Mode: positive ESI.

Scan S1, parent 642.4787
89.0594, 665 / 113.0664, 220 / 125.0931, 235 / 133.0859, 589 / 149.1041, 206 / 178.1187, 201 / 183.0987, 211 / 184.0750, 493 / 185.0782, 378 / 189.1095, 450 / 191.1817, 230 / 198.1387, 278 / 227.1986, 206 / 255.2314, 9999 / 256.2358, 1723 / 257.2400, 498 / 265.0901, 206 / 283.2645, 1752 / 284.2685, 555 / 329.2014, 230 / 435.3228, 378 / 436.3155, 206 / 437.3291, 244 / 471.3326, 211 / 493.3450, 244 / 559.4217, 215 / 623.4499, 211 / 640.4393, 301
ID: Ion formula probably C32H68NO11+. RT = 414 s.
Fragment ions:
  89.0594 = C4H9O2+
  133.0859 = C6H13O3+
  184.0750 = C12H10NO+
  255.2314 = C16H31O2+
  283.2645 = C18H35O2+

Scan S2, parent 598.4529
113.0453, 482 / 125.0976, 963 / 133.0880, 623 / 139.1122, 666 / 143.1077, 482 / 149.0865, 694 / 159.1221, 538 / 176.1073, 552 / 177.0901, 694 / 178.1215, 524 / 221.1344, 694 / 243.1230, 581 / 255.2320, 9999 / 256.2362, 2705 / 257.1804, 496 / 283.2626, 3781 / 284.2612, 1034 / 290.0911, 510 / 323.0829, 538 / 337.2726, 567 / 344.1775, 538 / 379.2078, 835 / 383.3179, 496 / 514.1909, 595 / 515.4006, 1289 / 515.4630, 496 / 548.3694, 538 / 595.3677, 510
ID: Ion formula probably C30H64NO10+. RT = 415 s.
Fragment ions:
  139.1122 = C9H15O+
  143.1077 = C8H15O2+
  176.1073 = C11H14NO+
  177.0901 = C11H13O2+
  243.1230 = C12H19O5+
  255.2320 = C16H31O2+
  283.2626 = C18H35O2+

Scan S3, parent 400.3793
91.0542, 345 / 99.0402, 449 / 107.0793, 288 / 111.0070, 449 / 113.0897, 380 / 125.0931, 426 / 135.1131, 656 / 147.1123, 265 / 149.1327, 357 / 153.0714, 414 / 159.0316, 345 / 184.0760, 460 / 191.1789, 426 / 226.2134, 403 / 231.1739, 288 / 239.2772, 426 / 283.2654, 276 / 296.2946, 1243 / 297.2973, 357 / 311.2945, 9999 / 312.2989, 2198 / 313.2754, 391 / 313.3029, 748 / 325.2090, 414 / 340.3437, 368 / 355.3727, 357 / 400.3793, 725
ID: Ion formula probably C24H50NO3+. A better scan would help confirm this. RT = 420 s.
Ranked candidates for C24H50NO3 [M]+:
  2-hydroxyethyl-dimethyl-(2-octadecanoyloxyethyl)azanium, CCCCCCCCCCCCCCCCCC(=O)OCC[N+](C)(C)CCO (33%)
  not listed (67%)
Fragment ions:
  191.1789 = C14H23+
  296.2946 = C19H38NO+ (C5H12O2 lost)
  311.2945 = C20H39O2+ (C4H11NO lost)
  400.3793 = C24H50NO3+ (precursor)

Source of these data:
Source: Homo sapiens
MS platform: maXis
Preparation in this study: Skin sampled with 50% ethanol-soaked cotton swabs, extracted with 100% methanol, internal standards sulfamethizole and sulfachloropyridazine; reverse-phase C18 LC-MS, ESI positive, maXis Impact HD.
Extract: methanol 100%
Material: hand skin swab
Side: Left
Treatment: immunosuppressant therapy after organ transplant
Time: lab visit
Method: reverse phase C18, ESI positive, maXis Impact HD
Clinical group: transplant recipients, chronic illness
Study: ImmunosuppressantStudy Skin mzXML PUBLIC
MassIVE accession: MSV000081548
